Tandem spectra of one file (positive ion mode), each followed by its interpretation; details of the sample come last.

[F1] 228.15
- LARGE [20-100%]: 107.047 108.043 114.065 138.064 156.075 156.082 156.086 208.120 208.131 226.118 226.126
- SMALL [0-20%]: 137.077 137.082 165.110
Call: No formula scored well. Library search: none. tR 10.0 min.

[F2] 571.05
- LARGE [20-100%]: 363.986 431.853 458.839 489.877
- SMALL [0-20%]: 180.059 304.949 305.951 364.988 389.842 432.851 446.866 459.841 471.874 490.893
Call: Reads as inorganic or metal-containing ion. Estimated probability 0.80. tR 10.0 min.

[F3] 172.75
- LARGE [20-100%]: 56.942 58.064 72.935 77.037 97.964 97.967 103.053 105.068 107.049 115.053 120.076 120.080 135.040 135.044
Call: No formula scored well. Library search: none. tR 10.0 min.

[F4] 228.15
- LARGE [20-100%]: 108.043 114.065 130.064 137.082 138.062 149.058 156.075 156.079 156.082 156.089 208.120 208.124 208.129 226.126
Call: No formula scored well. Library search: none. tR 10.0 min.

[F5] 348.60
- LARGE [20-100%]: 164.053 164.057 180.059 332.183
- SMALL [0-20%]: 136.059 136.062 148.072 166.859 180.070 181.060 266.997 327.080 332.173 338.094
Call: Small ions: 136.062 C5H6N5+. Possible markers: 136.062 (protonated adenine). No formula scored well. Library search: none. tR 10.0 min.

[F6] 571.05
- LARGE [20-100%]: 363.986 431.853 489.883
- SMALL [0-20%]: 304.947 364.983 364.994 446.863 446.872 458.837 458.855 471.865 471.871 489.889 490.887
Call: Reads as inorganic or metal-containing ion. Estimated probability 0.80. tR 10.0 min.

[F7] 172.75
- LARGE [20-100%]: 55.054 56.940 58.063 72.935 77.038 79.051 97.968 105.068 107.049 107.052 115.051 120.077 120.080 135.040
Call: No formula scored well. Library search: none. tR 10.0 min.

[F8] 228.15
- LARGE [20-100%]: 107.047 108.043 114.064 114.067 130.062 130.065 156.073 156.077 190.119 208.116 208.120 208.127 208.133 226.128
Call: Small ions: 130.065 C9H8N+. Possible markers: 130.065 (indole methylene). No formula scored well. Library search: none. tR 10.0 min.

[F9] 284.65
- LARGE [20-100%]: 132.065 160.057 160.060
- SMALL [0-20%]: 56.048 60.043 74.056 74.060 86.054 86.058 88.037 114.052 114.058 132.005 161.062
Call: Small ions: 74.060 C3H8NO+. No formula scored well. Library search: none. tR 10.0 min.

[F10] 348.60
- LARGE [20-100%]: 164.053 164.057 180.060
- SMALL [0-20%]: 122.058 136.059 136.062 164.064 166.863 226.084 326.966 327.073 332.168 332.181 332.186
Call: Small ions: 136.062 C5H6N5+. Possible markers: 136.062 (protonated adenine). No formula scored well. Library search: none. tR 10.0 min.

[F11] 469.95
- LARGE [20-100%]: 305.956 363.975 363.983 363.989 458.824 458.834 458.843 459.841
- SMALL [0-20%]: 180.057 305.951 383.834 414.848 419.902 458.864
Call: Reads as inorganic or metal-containing ion. Estimated probability 0.65. tR 10.0 min.

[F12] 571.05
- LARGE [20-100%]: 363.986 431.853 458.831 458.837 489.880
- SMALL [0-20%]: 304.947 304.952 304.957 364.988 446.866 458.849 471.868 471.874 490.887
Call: Reads as inorganic or metal-containing ion. Estimated probability 0.80. tR 10.0 min.

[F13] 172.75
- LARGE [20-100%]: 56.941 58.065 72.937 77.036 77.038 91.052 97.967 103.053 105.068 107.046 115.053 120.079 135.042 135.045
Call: No formula scored well. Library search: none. tR 10.0 min.

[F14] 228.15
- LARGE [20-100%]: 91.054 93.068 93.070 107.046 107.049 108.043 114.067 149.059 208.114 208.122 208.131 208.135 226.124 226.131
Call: Small ions: 93.070 C7H9+. No formula scored well. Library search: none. tR 10.0 min.

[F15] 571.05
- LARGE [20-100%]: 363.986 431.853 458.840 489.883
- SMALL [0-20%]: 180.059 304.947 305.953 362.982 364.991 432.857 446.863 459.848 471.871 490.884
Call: Reads as inorganic or metal-containing ion. Estimated probability 0.80. tR 10.0 min.

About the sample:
Study organism: Water
Method: in-house method, reversed-phase LC-HRMS
Material: drinking water passive sampler extract
Repository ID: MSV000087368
